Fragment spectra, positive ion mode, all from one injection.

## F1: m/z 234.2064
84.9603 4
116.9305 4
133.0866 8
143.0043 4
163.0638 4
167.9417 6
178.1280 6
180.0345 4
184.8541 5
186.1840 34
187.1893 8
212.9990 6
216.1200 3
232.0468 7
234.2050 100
Best ion formula, uncertain: C12H28NO3+. tR 226 s.

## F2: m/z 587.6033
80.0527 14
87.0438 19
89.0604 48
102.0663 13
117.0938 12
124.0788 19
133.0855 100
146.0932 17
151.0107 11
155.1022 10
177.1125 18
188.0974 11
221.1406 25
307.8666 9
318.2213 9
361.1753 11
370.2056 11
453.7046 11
By mass alone: 89.0604 C4H9O2+, 87.0438 C4H7O2+. Often a marker: 89.0604 (polyethylene glycol unit); isomers are possible. tR 257 s.

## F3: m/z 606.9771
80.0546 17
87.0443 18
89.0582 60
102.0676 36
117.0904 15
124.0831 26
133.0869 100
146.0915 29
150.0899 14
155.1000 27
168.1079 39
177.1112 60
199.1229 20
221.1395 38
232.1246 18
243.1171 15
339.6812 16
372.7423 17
By mass alone: 146.0915 C5H12N3O2+, 87.0443 C4H7O2+. tR 265 s.

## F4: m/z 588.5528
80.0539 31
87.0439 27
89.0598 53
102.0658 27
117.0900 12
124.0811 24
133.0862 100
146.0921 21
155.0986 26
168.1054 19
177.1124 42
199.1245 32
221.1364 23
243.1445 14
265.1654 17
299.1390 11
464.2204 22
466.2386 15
By mass alone: 133.0862 C6H13O3+, 89.0598 C4H9O2+, 87.0439 C4H7O2+. Often a marker: 133.0862 (polyethylene glycol unit), 89.0598 (polyethylene glycol unit); isomers are possible. tR 265 s.

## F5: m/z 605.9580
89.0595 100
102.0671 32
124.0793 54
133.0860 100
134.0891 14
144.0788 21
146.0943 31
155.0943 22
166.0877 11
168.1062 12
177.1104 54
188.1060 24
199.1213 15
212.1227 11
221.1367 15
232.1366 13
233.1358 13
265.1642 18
By mass alone: 133.0860 C6H13O3+, 89.0595 C4H9O2+. Often a marker: 133.0860 (polyethylene glycol unit), 89.0595 (polyethylene glycol unit); isomers are possible. tR 266 s.

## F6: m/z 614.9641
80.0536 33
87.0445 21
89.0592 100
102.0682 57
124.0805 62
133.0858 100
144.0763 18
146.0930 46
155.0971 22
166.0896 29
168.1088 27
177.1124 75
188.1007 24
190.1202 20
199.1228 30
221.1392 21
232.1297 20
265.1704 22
By mass alone: 89.0592 C4H9O2+, 87.0445 C4H7O2+. Often a marker: 89.0592 (polyethylene glycol unit); isomers are possible. tR 267 s.

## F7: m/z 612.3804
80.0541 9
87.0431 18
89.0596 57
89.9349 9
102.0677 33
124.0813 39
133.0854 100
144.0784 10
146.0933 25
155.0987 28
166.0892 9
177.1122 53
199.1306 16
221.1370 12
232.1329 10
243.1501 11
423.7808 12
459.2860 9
By mass alone: 89.0596 C4H9O2+, 87.0431 C4H7O2+. Often a marker: 89.0596 (polyethylene glycol unit); isomers are possible. tR 267 s.

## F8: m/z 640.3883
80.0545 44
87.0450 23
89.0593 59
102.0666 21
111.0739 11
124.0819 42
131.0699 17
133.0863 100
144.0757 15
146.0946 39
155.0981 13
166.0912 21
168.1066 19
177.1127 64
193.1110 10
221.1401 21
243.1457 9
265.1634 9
By mass alone: 144.0757 C5H10N3O2+, 133.0863 C6H13O3+, 89.0593 C4H9O2+. Often a marker: 133.0863 (polyethylene glycol unit), 89.0593 (polyethylene glycol unit); isomers are possible. tR 268 s.

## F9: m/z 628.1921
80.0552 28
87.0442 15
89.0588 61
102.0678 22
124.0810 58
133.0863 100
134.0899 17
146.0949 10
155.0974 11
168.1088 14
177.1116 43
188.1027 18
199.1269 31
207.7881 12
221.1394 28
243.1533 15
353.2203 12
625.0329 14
By mass alone: 133.0863 C6H13O3+, 89.0588 C4H9O2+, 87.0442 C4H7O2+. Often a marker: 133.0863 (polyethylene glycol unit), 89.0588 (polyethylene glycol unit); isomers are possible. tR 268 s.

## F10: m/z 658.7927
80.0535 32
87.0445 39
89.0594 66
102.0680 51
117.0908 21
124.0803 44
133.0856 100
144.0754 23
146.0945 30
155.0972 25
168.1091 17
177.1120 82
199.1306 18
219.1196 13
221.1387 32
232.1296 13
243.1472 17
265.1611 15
By mass alone: 89.0594 C4H9O2+, 87.0445 C4H7O2+. Often a marker: 89.0594 (polyethylene glycol unit); isomers are possible. tR 269 s.

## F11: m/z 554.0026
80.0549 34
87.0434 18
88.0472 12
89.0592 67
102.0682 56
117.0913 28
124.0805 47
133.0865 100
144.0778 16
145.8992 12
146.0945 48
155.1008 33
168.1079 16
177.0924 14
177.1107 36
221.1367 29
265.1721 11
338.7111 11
By mass alone: 133.0865 C6H13O3+, 117.0913 C6H13O2+, 89.0592 C4H9O2+, 87.0434 C4H7O2+. Often a marker: 133.0865 (polyethylene glycol unit), 89.0592 (polyethylene glycol unit); isomers are possible. tR 270 s.

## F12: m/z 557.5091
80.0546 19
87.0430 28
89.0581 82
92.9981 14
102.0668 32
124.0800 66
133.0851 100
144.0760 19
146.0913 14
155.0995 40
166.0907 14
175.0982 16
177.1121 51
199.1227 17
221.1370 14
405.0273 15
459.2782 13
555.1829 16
By mass alone: 146.0913 C5H12N3O2+, 144.0760 C5H10N3O2+, 87.0430 C4H7O2+. tR 271 s.

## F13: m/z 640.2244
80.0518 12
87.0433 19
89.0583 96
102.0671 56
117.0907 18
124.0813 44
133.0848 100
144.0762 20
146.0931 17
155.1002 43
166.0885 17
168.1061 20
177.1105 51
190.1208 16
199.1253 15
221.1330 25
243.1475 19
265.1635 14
By mass alone: 144.0762 C5H10N3O2+, 87.0433 C4H7O2+. tR 274 s.

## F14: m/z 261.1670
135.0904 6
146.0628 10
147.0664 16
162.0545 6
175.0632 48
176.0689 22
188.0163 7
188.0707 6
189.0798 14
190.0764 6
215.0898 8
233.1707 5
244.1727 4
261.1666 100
Best ion formula, uncertain: C16H22NO2+. The selected precursor is its M+1 isotope peak. tR 487 s.

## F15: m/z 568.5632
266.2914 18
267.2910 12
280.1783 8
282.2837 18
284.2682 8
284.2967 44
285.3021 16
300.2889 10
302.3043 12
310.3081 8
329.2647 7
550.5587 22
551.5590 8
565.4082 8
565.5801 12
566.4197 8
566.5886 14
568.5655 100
The ion is C36H74NO3+. A better scan would help confirm this. tR 516 s.

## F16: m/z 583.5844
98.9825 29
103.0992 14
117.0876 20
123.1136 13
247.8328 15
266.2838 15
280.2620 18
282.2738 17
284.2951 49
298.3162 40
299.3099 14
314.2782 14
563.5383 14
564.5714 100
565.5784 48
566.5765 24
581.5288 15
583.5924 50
The ion is C37H76NO3+. The selected precursor is its M+1 isotope peak. tR 537 s.

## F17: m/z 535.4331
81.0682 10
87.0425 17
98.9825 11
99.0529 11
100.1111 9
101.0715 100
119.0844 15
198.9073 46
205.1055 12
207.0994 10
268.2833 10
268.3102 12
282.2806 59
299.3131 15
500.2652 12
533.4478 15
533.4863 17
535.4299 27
By mass alone: 101.0715 C4H9N2O+, 100.1111 C6H14N+. tR 537 s.

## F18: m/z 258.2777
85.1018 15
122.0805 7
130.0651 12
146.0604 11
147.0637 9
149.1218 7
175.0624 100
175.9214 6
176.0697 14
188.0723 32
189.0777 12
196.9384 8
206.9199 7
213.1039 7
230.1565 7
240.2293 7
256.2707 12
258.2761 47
Not annotated. tR 551 s.

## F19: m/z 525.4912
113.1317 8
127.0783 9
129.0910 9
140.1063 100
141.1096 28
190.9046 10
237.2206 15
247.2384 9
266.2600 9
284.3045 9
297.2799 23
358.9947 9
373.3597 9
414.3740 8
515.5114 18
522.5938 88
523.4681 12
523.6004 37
By mass alone: 129.0910 C7H13O2+, 113.1317 C8H17+. tR 562 s.

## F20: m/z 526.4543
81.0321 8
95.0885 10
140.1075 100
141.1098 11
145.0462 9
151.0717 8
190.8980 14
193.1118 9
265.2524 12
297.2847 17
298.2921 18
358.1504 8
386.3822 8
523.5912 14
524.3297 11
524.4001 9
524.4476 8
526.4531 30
By mass alone: 140.1075 C8H14NO+. tR 566 s.

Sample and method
Organism or sample type: Homo sapiens
Instrument: maXis
Study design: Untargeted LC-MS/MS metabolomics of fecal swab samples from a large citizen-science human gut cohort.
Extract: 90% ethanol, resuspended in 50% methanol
Clinical group: unhealthy (not otherwise specified)
Material: feces
Study: AmericanGut3K dataset
